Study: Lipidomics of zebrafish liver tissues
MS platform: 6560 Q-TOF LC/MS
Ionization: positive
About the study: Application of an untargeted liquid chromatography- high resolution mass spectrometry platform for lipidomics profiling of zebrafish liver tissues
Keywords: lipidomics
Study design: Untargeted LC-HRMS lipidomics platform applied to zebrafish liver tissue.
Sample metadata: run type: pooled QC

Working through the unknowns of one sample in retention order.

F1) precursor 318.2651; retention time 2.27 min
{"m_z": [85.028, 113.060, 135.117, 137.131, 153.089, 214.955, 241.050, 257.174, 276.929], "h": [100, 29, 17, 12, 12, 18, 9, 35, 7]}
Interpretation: Low-mass fragments fit 85.028 C4H5O2+. Ranked ion formulas (unconfirmed): C17H36NO4+, score 0.14.

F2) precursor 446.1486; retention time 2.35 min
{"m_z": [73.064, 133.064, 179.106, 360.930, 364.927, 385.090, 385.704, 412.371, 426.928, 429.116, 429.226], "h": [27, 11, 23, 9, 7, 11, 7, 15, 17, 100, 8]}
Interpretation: [M+NH4]+ of C22H20O9; a weak lead is O=C1OCCOCCOC(=O)c2ccc(cc2)C(=O)OCCOC(=O)c2ccc1cc2 or something close to it. Class: Carboxylic acids and derivatives. A better scan would help confirm this.
Candidates for C22H20O9 [M+NH4]+, with the chance of each: O=C1OCCOCCOC(=O)c2ccc(cc2)C(=O)OCCOC(=O)c2ccc1cc2: 35%; O=C1OCCOCCOC(=O)c2cccc(c2)C(=O)OCCOC(=O)c2cccc1c2: 20%; something else: 45%
Assigned peaks: 429.116 C22H21O9+ loss of NH3; 385.090 C20H17O8+ loss of C2H7NO; 179.106 C11H15O2+; 133.064 C9H9O+; 73.064 C4H9O+

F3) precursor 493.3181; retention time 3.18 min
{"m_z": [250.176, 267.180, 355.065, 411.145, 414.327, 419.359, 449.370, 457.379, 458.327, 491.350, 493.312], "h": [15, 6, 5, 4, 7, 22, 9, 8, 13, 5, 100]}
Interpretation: The ion is C26H46NaO7+. Another ion of the same compound would help confirm this.
